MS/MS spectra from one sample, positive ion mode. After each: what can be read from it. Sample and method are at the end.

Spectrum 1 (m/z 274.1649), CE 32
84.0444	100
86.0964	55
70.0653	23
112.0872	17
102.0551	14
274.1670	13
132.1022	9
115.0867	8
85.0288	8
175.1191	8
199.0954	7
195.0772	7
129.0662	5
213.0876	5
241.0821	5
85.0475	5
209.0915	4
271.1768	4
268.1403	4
Likely the lipid CAR 6:1;O (C13H23NO5, [M+H]+). This scan alone may not settle the call. (p = 0.77) The spectrum may be mixed. RT 4.2 min.

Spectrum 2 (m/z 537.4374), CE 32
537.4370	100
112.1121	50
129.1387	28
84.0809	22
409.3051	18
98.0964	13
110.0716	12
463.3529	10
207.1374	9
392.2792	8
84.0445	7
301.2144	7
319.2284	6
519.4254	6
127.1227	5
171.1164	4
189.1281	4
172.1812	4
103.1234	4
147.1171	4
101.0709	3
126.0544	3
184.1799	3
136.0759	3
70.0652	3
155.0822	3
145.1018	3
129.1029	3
Formula candidates: C30H57N4O4+ (score 0.44, explains 92%). Low-mass fragments fit 129.1387 C7H17N2+, 112.1121 C7H14N+, 84.0809 C5H10N+. Often a marker: 84.0809 (lysine or pipecolate immonium); isomers are possible. The spectrum may be mixed. RT 4.2 min.

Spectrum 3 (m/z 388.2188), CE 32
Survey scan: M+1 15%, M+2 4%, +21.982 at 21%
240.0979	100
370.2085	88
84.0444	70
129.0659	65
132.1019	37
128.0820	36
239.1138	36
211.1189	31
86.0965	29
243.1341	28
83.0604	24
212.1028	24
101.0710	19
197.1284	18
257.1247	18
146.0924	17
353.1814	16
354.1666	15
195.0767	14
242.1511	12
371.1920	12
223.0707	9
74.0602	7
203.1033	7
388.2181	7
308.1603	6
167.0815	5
Main product ions: 370.2085 C16H28N5O5+, 240.0979 C10H14N3O4+, 129.0659 C5H9N2O2+, 84.0444 C4H6NO+. Tentatively Gln-Gln-Ile, CCC(C)C(NC(=O)C(CCC(N)=O)NC(=O)C(N)CCC(N)=O)C(=O)O or a related isomer (C16H29N5O6, [M+H]+). (p = 0.51). RT 4.3 min.
Possible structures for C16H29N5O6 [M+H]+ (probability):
- Gln-Gln-Leu, CC(C)CC(NC(=O)C(CCC(N)=O)NC(=O)C(N)CCC(N)=O)C(=O)O (0.28)
- Gln-Gln-Ile, CCC(C)C(NC(=O)C(CCC(N)=O)NC(=O)C(N)CCC(N)=O)C(=O)O (0.15)
- something else (0.57)

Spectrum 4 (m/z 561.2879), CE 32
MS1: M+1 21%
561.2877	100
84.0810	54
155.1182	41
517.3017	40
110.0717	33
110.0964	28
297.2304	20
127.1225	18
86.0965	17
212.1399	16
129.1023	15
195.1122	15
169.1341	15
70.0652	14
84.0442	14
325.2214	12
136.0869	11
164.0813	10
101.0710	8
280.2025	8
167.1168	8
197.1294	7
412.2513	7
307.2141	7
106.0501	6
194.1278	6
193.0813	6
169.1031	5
Low-mass fragments fit 155.1182 C8H15N2O+, 110.0717 C5H8N3+, 84.0810 C5H10N+. Often a marker: 110.0717 (histidine immonium), 84.0810 (lysine or pipecolate immonium); isomers are possible. RT 4.3 min.

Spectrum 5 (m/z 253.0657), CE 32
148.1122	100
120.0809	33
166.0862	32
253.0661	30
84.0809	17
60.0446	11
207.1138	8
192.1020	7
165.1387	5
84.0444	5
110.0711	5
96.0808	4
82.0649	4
Low-mass fragments fit 120.0809 C8H10N+, 84.0809 C5H10N+, 60.0446 C2H6NO+. Often a marker: 120.0809 (phenylalanine immonium), 84.0809 (lysine or pipecolate immonium); isomers are possible. The spectrum may be mixed. RT 4.3 min.

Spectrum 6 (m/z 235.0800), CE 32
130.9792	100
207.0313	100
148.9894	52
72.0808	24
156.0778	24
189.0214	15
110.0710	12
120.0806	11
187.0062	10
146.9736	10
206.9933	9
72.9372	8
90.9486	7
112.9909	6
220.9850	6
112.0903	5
Low-mass fragments fit 110.0710 C5H8N3+, 72.0808 C4H10N+. The spectrum may be mixed. RT 4.3 min.

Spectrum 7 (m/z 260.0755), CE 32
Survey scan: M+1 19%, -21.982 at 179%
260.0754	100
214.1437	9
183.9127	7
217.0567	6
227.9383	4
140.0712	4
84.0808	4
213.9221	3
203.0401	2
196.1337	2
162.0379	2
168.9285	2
The ion is C9H11N5NaO3+. Another ion of the same compound would help confirm this. RT 4.3 min.

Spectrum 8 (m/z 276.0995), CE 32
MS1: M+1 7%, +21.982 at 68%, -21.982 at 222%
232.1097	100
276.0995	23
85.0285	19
Formula candidates: C11H19NO5P+ (score 0.89, explains 89%). Top candidate: [M+H]+ of C11H18NO5P. Neutral losses: CO2 to 232.1097. Low-mass fragments fit 85.0285 C4H5O2+. RT 4.3 min.

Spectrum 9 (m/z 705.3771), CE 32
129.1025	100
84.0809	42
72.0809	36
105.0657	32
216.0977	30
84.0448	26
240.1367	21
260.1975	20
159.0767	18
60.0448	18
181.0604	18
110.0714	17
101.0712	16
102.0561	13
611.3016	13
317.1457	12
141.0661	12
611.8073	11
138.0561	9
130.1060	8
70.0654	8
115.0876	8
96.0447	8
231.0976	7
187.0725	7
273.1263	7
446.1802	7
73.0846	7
Low-mass fragments fit 129.1025 C6H13N2O+, 84.0809 C5H10N+, 72.0809 C4H10N+. Often a marker: 84.0809 (lysine or pipecolate immonium); isomers are possible. The spectrum may be mixed. RT 4.4 min.

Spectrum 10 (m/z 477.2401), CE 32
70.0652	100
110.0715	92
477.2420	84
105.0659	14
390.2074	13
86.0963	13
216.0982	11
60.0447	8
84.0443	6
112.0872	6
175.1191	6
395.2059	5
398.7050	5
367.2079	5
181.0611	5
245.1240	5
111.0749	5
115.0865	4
Ion formula probably C17H33N8O8+. (p = 0.54) The spectrum may be mixed. RT 4.3 min.
Possible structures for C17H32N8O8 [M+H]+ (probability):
- N=C(N)NCCCC(NC(=O)C(CCC(N)=O)NC(=O)C(N)CO)C(=O)NC(CO)C(=O)O (in silico) (0.13)
- something else (0.87)

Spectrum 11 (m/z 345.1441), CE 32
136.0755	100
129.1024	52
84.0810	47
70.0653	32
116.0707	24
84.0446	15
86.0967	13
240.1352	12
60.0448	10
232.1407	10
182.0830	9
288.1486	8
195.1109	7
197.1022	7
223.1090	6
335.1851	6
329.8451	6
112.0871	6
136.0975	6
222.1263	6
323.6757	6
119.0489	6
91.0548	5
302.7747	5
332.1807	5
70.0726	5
Tentatively Tyr-Tyr, NC(Cc1ccc(O)cc1)C(=O)NC(Cc1ccc(O)cc1)C(=O)O or a related isomer (C18H20N2O5, [M+H]+). Likely class: Carboxylic acids and derivatives. (p = 0.69) The spectrum may be mixed. RT 4.4 min.
Possible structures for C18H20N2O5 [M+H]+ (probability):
- Tyr-Tyr, NC(Cc1ccc(O)cc1)C(=O)NC(Cc1ccc(O)cc1)C(=O)O (0.21)
- something else (0.79)

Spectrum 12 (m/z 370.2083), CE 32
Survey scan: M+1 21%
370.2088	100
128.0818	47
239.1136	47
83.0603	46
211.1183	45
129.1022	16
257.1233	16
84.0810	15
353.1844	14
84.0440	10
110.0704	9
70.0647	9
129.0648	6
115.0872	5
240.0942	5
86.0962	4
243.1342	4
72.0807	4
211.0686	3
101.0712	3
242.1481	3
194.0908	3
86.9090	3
Main product ions: 239.1136 C10H15N4O3+, 211.1183 C9H15N4O2+, 129.1022 C6H13N2O+, 128.0818 C5H10N3O+, 84.0810 C5H10N+, 83.0603 C4H7N2+. Ion formula probably C16H28N5O5+. (p = 0.89). RT 4.4 min.

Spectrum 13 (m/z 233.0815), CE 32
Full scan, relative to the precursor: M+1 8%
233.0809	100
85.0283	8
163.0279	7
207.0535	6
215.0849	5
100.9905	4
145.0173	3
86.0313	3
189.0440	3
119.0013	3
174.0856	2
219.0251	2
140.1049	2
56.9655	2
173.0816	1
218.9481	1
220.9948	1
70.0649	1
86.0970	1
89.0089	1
Low-mass fragments fit 86.0970 C5H12N+, 85.0283 C4H5O2+, 70.0649 C4H8N+. RT 4.3 min.

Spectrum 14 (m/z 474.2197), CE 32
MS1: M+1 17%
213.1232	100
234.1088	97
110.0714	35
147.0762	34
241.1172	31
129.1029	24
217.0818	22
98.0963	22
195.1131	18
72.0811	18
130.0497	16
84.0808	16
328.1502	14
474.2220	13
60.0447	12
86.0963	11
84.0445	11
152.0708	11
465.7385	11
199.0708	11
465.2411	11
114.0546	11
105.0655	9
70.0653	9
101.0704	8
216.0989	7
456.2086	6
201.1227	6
Ion formula probably C19H32N5O9+. Another ion of the same compound would help confirm this. (p = 0.85). RT 4.3 min.

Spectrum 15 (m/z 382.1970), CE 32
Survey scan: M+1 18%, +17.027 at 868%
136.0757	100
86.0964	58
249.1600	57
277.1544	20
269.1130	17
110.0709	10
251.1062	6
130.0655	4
Peaks explained: 136.0757 C8H10NO+, 86.0964 C5H12N+. Likely formula C18H27N3O6 ([M+H]+, ion C18H28N3O6+). Likely class: Polypeptides. (p = 0.98). RT 4.3 min.
Possible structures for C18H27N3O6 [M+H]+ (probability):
- Leu-Tyr-Ser, CC(C)CC(N)C(=O)NC(Cc1ccc(O)cc1)C(=O)NC(CO)C(=O)O (0.30)
- Ile-Tyr-Ser, CCC(C)C(N)C(=O)NC(Cc1ccc(O)cc1)C(=O)NC(CO)C(=O)O (0.04)
- something else (0.66)

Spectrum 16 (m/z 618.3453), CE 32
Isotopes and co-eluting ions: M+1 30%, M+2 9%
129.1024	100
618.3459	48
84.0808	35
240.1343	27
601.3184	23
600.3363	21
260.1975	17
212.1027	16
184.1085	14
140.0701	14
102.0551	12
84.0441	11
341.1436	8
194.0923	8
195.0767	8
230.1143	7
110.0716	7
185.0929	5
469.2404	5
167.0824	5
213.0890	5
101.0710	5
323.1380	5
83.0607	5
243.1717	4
Ion formula probably C26H48N7O10+. (p = 0.71). RT 4.2 min.

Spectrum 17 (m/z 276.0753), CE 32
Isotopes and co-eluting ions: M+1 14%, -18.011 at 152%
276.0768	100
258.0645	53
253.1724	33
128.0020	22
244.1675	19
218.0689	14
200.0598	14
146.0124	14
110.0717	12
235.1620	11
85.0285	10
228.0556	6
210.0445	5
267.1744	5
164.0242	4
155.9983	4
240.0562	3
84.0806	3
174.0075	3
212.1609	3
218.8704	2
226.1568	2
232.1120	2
Likely metal adduct ion. This scan alone may not settle the call. (p = 0.72). RT 4.2 min.

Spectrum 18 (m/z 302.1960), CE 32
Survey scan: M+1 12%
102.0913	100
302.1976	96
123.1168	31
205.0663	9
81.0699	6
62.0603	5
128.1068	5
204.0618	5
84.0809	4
[M+H]+ of C15H27NO5; best candidate, uncertain: CC1(C)CC(OC(=O)CCC(=O)O)CC(C)(C)N1CCO. (p = 0.63). RT 4.2 min.
Possible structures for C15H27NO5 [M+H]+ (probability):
- CC1(C)CC(OC(=O)CCC(=O)O)CC(C)(C)N1CCO (0.63)
- CC1(C)CC(O)CC(C)(C)N1CCOC(=O)CCC(=O)O (0.05)
- CCON1C(C)(C)CC(OC(=O)CCC(=O)O)CC1(C)C (0.04)
- CC(O)N1C(C)(C)CC(OC(=O)CCC(=O)O)CC1(C)C (0.03)
- something else (0.25)

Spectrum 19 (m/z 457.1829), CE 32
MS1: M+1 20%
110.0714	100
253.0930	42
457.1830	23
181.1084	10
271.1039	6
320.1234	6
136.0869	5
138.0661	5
[M+H]+ of C21H24N6O6; probably NC(Cc1cnc[nH]1)C(=O)NC(CC(=O)O)C(=O)NC(Cc1c[nH]c2ccccc12)C(=O)O or a near isomer. Likely class: Polypeptides. (p = 0.74). RT 4.3 min.
Possible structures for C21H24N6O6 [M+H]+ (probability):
- NC(Cc1cnc[nH]1)C(=O)NC(CC(=O)O)C(=O)NC(Cc1c[nH]c2ccccc12)C(=O)O (0.74)
- something else (0.26)

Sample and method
Acquired on: Thermo Q Exactive HF-X Orbitrap
Study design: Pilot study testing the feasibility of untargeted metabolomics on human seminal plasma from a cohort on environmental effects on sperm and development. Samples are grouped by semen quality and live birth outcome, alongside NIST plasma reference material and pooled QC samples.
Run type: pooled QC
Run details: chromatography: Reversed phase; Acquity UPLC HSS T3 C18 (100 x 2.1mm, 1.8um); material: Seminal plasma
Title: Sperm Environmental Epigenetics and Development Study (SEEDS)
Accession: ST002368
